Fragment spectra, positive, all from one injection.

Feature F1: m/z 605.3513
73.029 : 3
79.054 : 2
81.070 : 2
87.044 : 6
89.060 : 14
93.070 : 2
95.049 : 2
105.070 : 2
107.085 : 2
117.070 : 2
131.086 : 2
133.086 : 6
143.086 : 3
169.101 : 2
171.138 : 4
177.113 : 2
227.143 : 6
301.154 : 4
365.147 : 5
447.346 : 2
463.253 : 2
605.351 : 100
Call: Small ions: 171.138 C10H19O2+, 169.101 C13H13+, 143.086 C11H11+, 131.086 C10H11+, 117.070 C9H9+, 107.085 C8H11+, 105.070 C8H9+, 95.049 C6H7O+, 93.070 C7H9+, 89.060 C4H9O2+, 87.044 C4H7O2+, 81.070 C6H9+, 79.054 C6H7+, 73.029 C3H5O2+. Possible markers: 89.060 (polyethylene glycol unit). Formula: undetermined. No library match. Eluted at 4.9 min.

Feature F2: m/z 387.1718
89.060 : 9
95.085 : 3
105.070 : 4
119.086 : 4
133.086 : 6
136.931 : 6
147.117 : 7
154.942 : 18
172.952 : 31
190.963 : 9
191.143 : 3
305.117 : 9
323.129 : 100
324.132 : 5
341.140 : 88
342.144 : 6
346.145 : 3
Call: Small ions: 147.117 C11H15+, 89.060 C4H9O2+. Formula: undetermined. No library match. Eluted at 5.4 min.

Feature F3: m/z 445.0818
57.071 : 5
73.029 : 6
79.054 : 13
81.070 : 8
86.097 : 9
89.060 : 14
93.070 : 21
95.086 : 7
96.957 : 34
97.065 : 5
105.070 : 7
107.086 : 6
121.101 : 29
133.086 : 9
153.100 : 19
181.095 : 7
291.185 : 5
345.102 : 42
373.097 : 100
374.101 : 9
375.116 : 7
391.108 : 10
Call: Small ions: 121.101 C9H13+, 107.086 C8H11+, 105.070 C8H9+, 97.065 C6H9O+, 95.086 C7H11+, 93.070 C7H9+, 89.060 C4H9O2+, 86.097 C5H12N+, 81.070 C6H9+, 79.054 C6H7+, 73.029 C3H5O2+, 57.071 C4H9+. Formula: undetermined. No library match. Eluted at 4.8 min.

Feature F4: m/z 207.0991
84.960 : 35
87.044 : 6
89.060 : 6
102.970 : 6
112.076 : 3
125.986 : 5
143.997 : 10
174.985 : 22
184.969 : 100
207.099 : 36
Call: Best ion formula, uncertain: C10H16NaO3+. Another ion of the same compound would help confirm this. Some main peaks are unassigned, so the spectrum may be mixed. Eluted at 3.2 min.

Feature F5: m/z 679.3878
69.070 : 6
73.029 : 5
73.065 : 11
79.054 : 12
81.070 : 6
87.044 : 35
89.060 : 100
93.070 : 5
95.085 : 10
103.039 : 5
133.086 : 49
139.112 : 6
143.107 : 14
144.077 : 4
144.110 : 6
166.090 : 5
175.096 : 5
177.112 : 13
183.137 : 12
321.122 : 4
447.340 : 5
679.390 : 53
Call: Best ion formula, uncertain: C31H60NaO14+. Another ion of the same compound would help confirm this. Eluted at 4.6 min.
Assigned peaks: 69.070: C5H9+; 73.029: C3H5O2+; 73.065: C4H9O+; 79.054: C6H7+; 81.070: C6H9+; 87.044: C4H7O2+; 89.060: C4H9O2+; 93.070: C7H9+; 95.085: C7H11+; 103.039: C4H7O3+; 139.112: C9H15O+; 143.107: C8H15O2+; 175.096: C8H15O4+; 177.112: C8H17O4+; 183.137: C11H19O2+; 679.390: C31H60NaO14+ (precursor)

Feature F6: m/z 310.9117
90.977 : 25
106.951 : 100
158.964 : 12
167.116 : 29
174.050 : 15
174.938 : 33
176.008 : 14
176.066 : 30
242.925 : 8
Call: Reads as inorganic or metal-containing ion. Eluted at 0.3 min.

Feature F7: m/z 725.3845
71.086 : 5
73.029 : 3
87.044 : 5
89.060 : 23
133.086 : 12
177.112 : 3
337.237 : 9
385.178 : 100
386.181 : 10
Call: Small ions: 89.060 C4H9O2+. Possible markers: 89.060 (polyethylene glycol unit). Ranked ion formulas (unconfirmed): C36H57N2O13+ (score 0.21, explains 100%). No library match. Eluted at 6.0 min.

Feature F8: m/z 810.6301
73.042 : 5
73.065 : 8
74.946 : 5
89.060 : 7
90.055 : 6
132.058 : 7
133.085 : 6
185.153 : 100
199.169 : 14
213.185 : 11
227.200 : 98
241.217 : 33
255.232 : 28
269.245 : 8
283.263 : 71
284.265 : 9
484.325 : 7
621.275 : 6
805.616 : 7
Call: Small ions: 90.055 C3H8NO2+, 89.060 C4H9O2+, 73.065 C4H9O+. Formula: undetermined. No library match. Eluted at 9.4 min.

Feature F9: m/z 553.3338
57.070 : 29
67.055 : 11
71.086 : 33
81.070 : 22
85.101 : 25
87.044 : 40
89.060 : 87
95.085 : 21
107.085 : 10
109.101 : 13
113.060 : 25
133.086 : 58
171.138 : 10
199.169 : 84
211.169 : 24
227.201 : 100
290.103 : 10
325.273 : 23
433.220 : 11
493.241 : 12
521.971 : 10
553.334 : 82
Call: Small ions: 171.138 C10H19O2+, 113.060 C6H9O2+, 109.101 C8H13+, 107.085 C8H11+, 95.085 C7H11+, 89.060 C4H9O2+, 87.044 C4H7O2+, 85.101 C6H13+, 81.070 C6H9+, 71.086 C5H11+, 67.055 C5H7+, 57.070 C4H9+. Possible markers: 89.060 (polyethylene glycol unit). Ranked ion formulas (unconfirmed): C28H50NaO9+ (score 0.14, explains 91%); C30H49O9+ (score 0.13, explains 91%); C25H49N2O11+ (score 0.11, explains 94%). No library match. Eluted at 5.9 min.

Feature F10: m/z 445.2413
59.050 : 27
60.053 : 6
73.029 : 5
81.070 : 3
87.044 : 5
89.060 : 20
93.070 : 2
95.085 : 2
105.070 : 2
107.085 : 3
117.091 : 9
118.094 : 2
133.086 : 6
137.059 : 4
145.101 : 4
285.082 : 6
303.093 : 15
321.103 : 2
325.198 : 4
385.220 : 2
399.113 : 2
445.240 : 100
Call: Small ions: 145.101 C11H13+, 117.091 C6H13O2+, 107.085 C8H11+, 105.070 C8H9+, 95.085 C7H11+, 93.070 C7H9+, 89.060 C4H9O2+, 87.044 C4H7O2+, 81.070 C6H9+, 73.029 C3H5O2+, 59.050 C3H7O+. Possible markers: 89.060 (polyethylene glycol unit). Formula: undetermined. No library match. Eluted at 4.2 min.

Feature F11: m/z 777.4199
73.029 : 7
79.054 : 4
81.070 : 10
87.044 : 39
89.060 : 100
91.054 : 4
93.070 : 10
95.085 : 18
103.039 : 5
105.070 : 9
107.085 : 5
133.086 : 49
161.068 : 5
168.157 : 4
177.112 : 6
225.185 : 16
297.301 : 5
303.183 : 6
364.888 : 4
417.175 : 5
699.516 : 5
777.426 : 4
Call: Small ions: 107.085 C8H11+, 105.070 C8H9+, 95.085 C7H11+, 93.070 C7H9+, 89.060 C4H9O2+, 87.044 C4H7O2+, 81.070 C6H9+, 73.029 C3H5O2+. Possible markers: 89.060 (polyethylene glycol unit). Formula: undetermined. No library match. Eluted at 5.1 min.

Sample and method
Sample origin: Homo sapiens
Instrument: Q Exactive
Study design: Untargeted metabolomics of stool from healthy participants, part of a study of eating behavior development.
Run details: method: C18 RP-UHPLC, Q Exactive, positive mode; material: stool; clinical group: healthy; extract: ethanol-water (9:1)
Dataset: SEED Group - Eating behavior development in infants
Keywords: Metabolomics
